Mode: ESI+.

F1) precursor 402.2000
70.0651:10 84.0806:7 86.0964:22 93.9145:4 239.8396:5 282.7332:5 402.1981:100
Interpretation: Ion C19H29N3NaO5+, likely [M+Na]+ of C19H29N3O5; structure open. Another ion of the same compound would help confirm this. Observed at 171 s.
Assigned peaks: 402.1981: C19H29N3NaO5+ (precursor); 86.0964: C5H12N+; 84.0806: C5H10N+; 70.0651: C4H8N+

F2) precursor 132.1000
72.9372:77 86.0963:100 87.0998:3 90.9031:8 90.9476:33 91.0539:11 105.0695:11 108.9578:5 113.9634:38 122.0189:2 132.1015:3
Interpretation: Ion C6H14NO2+, likely [M+H]+ of C6H13NO2; structure open. Some main peaks are unassigned, so the spectrum may be mixed. Observed at 171 s.

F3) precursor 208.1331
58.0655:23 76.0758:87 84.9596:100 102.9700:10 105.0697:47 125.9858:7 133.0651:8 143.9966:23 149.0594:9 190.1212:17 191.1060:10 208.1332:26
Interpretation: Tentative composition C12H18NO2+. Class: Benzene and substituted derivatives. Observed at 172 s.
Assigned peaks: 208.1332: C12H18NO2+ (precursor); 191.1060: C12H15O2+ loss of NH3; 149.0594: C9H9O2+ loss of C3H9N; 133.0651: C9H9O+ loss of C3H9NO; 105.0697: C8H9+; 76.0758: C3H10NO+; 58.0655: C3H8N+

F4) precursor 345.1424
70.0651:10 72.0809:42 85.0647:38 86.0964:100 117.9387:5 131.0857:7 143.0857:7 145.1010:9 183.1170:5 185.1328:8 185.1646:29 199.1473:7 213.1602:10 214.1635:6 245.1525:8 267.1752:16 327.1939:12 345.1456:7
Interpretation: Tentative composition C18H21N2O5+. The call may need more than this one scan. Observed at 172 s.
Candidates for C18H20N2O5 [M+H]+, with the chance of each: Tyr-Tyr, NC(Cc1ccc(O)cc1)C(=O)NC(Cc1ccc(O)cc1)C(=O)O (0.46); not listed (0.54)
Assigned peaks: 345.1456: C18H21N2O5+ (precursor); 245.1525: C16H21O2+ loss of C2N2O3; 199.1473: C15H19+; 185.1328: C14H17+; 183.1170: C14H15+; 145.1010: C11H13+; 143.0857: C11H11+; 131.0857: C10H11+; 86.0964: C5H12N+; 85.0647: C5H9O+; 72.0809: C4H10N+; 70.0651: C4H8N+

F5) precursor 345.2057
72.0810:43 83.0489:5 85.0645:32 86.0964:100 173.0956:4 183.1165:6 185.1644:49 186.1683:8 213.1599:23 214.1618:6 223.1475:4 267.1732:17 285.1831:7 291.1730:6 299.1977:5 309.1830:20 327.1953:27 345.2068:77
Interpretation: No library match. No confident formula. Mass differences fit H2O to 327.1953. Small ions: 86.0964 C5H12N+, 85.0645 C5H9O+, 72.0810 C4H10N+. Commonly read as 86.0964 (leucine or isoleucine immonium), though other structures fit. Observed at 173 s.

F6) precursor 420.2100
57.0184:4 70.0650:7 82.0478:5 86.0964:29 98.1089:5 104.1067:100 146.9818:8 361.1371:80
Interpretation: A weak lead: LPC 9:0, C17H36NO7P, [M+Na]+. Observed at 177 s.
Assigned peaks: 361.1371: C14H27NaO7P+ loss of C3H9N; 146.9818: C2H5NaO4P+; 104.1067: C5H14NO+; 86.0964: C5H12N+; 70.0650: C4H8N+

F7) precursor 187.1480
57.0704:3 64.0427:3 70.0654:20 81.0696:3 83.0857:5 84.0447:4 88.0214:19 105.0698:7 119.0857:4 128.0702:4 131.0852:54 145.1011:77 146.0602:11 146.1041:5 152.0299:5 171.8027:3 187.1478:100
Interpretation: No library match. No confident formula. Mass differences fit C3H6 to 145.1011, C4H8 to 131.0852. Small ions: 145.1011 C11H13+, 131.0852 C10H11+, 119.0857 C9H11+, 105.0698 C8H9+, 83.0857 C6H11+. Observed at 178 s.

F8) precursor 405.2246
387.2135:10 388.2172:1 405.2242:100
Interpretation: Ion C21H34NaO6+, likely [M+Na]+ of C21H34O6; structure open. Observed at 183 s.
Candidates for C21H34O6 [M+Na]+, with the chance of each: Sarcostin, CC(O)C1(O)CCC2(O)C3(O)CC=C4CC(O)CCC4(C)C3CC(O)C12C (0.16); CC(O)C1(O)CCC2(O)C3CC=C4CC(O)CCC4(C)C3C(O)C2(O)C1C (0.03); not listed (0.81)
Assigned peaks: 405.2242: C21H34NaO6+ (precursor); 387.2135: C21H32NaO5+ loss of H2O

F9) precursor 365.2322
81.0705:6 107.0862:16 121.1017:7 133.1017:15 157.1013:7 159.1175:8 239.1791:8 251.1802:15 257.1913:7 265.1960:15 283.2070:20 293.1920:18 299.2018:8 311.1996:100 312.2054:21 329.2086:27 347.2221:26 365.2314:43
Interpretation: Ion C21H33O5+, likely [M+H]+ of C21H32O5; structure open. Observed at 183 s.
Candidates for C21H32O5 [M+H]+, with the chance of each: 3a,11b,21-Trihydroxy-20-oxo-5b-pregnan-18-al, CC12CCC(O)CC1CCC1C2C(O)CC2(C=O)C(C(=O)CO)CCC12 (0.27); Tetrahydrocortisone, CC12CCC(O)CC1CCC1C2C(=O)CC2(C)C1CCC2(O)C(=O)CO (0.16); Tetrahydroaldosterone, CC12CCC(O)CC1CCC1C2C2CC3(C(O)O2)C(C(=O)CO)CCC13 (0.05); not listed (0.52)
Assigned peaks: 365.2314: C21H33O5+ (precursor); 347.2221: C21H31O4+ loss of H2O; 311.1996: C21H27O2+ loss of 3 H2O; 239.1791: C18H23+; 159.1175: C12H15+; 157.1013: C12H13+; 133.1017: C10H13+; 121.1017: C9H13+; 107.0862: C8H11+; 81.0705: C6H9+

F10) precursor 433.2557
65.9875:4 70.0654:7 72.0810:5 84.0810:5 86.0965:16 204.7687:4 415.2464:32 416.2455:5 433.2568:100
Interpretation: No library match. No confident formula. Mass differences fit H2O to 415.2464. Small ions: 86.0965 C5H12N+, 84.0810 C5H10N+, 72.0810 C4H10N+, 70.0654 C4H8N+. Commonly read as 86.0965 (leucine or isoleucine immonium), 70.0654 (proline immonium), though other structures fit. Observed at 185 s.

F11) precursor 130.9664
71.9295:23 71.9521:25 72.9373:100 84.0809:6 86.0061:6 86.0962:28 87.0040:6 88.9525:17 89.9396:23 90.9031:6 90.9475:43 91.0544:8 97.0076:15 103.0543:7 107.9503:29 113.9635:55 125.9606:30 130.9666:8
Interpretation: Reads as inorganic or metal-containing ion. Observed at 186 s.

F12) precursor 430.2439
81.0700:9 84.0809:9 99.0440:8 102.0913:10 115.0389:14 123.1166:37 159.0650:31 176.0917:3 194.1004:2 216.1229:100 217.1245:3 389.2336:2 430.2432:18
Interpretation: [M+H]+ of C21H35NO8, probably COC(=O)CCC(=O)OCCN1C(C)(C)CC(OC(=O)CCC(=O)OC)CC1(C)C. Class: Carboxylic acids and derivatives. Observed at 186 s.
Candidates for C21H35NO8 [M+H]+, with the chance of each: COC(=O)CCC(=O)OCCN1C(C)(C)CC(OC(=O)CCC(=O)OC)CC1(C)C (0.78); not listed (0.22)
Assigned peaks: 430.2432: C21H36NO8+ (precursor); 216.1229: C10H18NO4+; 159.0650: C7H11O4+; 123.1166: C9H15+; 115.0389: C5H7O3+; 102.0913: C5H12NO+; 99.0440: C5H7O2+; 84.0809: C5H10N+ tetrahydropyridinium (piperidine type); 81.0700: C6H9+

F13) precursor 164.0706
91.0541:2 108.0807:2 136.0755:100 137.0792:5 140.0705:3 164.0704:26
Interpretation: Tentative composition C9H10NO2+. This scan alone may not settle the call. Observed at 187 s.
Assigned peaks: 164.0704: C9H10NO2+ (precursor); 136.0755: C8H10NO+ loss of CO

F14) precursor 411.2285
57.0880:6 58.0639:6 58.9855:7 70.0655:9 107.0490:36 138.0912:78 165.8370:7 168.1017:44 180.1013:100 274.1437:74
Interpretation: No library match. Tentative formulas, best first: C24H31N2O4+, score 0.17. Small ions: 138.0912 C8H12NO+, 107.0490 C7H7O+, 70.0655 C4H8N+. Observed at 188 s.

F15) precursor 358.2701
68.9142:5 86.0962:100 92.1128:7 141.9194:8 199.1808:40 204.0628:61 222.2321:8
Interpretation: Ion C18H36N3O4+, likely [M+H]+ of C18H35N3O4; structure open. This scan alone may not settle the call. Observed at 190 s.
Assigned peaks: 199.1808: C11H23N2O+; 86.0962: C5H12N+

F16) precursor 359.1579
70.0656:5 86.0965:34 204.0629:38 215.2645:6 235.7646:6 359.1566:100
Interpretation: Ion C17H24N2NaO5+, likely [M+Na]+ of C17H24N2O5; structure open. This scan alone may not settle the call. Observed at 190 s.
Assigned peaks: 359.1566: C17H24N2NaO5+ (precursor); 204.0629: C9H11NNaO3+; 86.0965: C5H12N+; 70.0656: C4H8N+

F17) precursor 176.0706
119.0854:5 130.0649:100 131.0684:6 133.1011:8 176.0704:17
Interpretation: [M+H]+ of C10H9NO2, probably Indole-3-acetic acid, O=C(O)Cc1c[nH]c2ccccc12. Class: Indoles and derivatives. Observed at 192 s.
Candidates for C10H9NO2 [M+H]+, with the chance of each: Indole-3-acetic acid, O=C(O)Cc1c[nH]c2ccccc12 (0.77); not listed (0.23)
Assigned peaks: 176.0704: C10H10NO2+ (precursor); 130.0649: C9H8N+ indolylmethyl (quinolinium)

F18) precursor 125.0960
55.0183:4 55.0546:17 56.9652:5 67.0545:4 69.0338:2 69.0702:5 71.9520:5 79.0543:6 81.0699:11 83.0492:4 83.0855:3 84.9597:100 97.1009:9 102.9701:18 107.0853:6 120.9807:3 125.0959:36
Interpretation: Ion C8H13O+, likely [M+H]+ of C8H12O; structure open. Some main peaks are unassigned, so the spectrum may be mixed. Observed at 195 s.

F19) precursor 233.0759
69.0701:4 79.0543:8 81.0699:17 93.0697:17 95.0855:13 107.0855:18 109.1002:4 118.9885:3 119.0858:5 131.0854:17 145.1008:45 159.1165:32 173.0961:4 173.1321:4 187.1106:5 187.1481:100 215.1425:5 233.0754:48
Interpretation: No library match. No confident formula. Small ions: 145.1008 C11H13+, 131.0854 C10H11+, 119.0858 C9H11+, 107.0855 C8H11+, 93.0697 C7H9+, 81.0699 C6H9+, 79.0543 C6H7+. Observed at 196 s.

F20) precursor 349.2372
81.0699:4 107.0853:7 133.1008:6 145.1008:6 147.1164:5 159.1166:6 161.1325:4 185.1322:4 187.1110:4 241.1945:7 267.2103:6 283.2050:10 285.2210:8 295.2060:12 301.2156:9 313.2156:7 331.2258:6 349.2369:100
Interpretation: [M+H]+ of C21H32O4; best candidate, uncertain: Alfadolone, CC12CC(=O)C3C(CCC4CC(O)CCC43C)C1CCC2C(=O)CO. Class: Steroids and steroid derivatives. Observed at 196 s.
Candidates for C21H32O4 [M+H]+, with the chance of each: Alfadolone, CC12CC(=O)C3C(CCC4CC(O)CCC43C)C1CCC2C(=O)CO (0.61); CC(=O)C1(O)CCC2C3CCC4CC(O)CCC4(C)C3C(=O)CC21C (0.07); CC12CCCCC1CCC1C2C2CC3(C(O)O2)C(C(=O)CO)CCC13 (0.05); CC12CCC(O)CC1CCC1C2C(=O)CC2(C)C1CCC(=O)C2(C)O (0.04); not listed (0.23)
Assigned peaks: 349.2369: C21H33O4+ (precursor); 331.2258: C21H31O3+ loss of H2O; 313.2156: C21H29O2+ loss of 2 H2O; 301.2156: C20H29O2+ loss of CH4O2; 295.2060: C21H27O+ loss of 3 H2O; 285.2210: C20H29O+ loss of CH2O2 + H2O; 283.2050: C20H27O+ loss of CH6O3; 267.2103: C20H27+ loss of CH6O4; 241.1945: C18H25+; 187.1110: C13H15O+; 185.1322: C14H17+; 161.1325: C12H17+; 159.1166: C12H15+; 147.1164: C11H15+; 145.1008: C11H13+; 133.1008: C10H13+; 107.0853: C8H11+; 81.0699: C6H9+

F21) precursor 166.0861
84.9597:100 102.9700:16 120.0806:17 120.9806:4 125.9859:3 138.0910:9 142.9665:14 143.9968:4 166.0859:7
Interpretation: The ion is C9H12NO2+. Some main peaks are unassigned, so the spectrum may be mixed. Observed at 197 s.

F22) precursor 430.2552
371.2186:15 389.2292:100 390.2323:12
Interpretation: Tentative composition C23H37NNaO5+. Another ion of the same compound would help confirm this. Observed at 199 s.
Assigned peaks: 389.2292: C21H34NaO5+ loss of C2H3N; 371.2186: C21H32NaO4+ loss of C2H5NO

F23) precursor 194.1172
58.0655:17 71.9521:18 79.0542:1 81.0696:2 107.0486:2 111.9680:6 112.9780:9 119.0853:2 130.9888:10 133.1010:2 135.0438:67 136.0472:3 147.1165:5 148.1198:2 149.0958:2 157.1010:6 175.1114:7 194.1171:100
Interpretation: Ion C11H16NO2+, likely [M]+ of C11H16NO2; structure open. Observed at 201 s.
Candidates for C11H16NO2 [M]+, with the chance of each: (4-carboxyphenyl)methyl-trimethylazanium, C[N+](C)(C)Cc1ccc(C(=O)O)cc1 (0.48); (3-carboxyphenyl)methyl-trimethylazanium, C[N+](C)(C)Cc1cccc(C(=O)O)c1 (0.03); not listed (0.49)
Assigned peaks: 194.1171: C11H16NO2+ (precursor); 135.0438: C8H7O2+ loss of C3H9N; 58.0655: C3H8N+

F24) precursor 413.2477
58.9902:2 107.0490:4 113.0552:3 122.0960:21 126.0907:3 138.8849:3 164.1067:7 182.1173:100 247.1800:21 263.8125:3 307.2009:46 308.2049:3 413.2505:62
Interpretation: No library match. No confident formula. Small ions: 164.1067 C10H14NO+, 122.0960 C8H12N+. Observed at 202 s.

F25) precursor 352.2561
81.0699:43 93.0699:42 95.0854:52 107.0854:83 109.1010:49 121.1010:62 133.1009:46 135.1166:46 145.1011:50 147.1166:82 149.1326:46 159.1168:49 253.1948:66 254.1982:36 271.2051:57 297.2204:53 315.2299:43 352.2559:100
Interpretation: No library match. No confident formula. Small ions: 149.1326 C11H17+, 147.1166 C11H15+, 145.1011 C11H13+, 135.1166 C10H15+, 133.1009 C10H13+, 121.1010 C9H13+, 109.1010 C8H13+, 107.0854 C8H11+, 95.0854 C7H11+, 93.0699 C7H9+, 81.0699 C6H9+. Observed at 203 s.

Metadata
Species: Rattus
Acquired on: Q Exactive
Preparation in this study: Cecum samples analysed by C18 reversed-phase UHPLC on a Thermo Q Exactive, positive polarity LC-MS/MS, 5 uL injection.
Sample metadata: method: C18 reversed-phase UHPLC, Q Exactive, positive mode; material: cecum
Project: SEED - Rat Cecum
Accession: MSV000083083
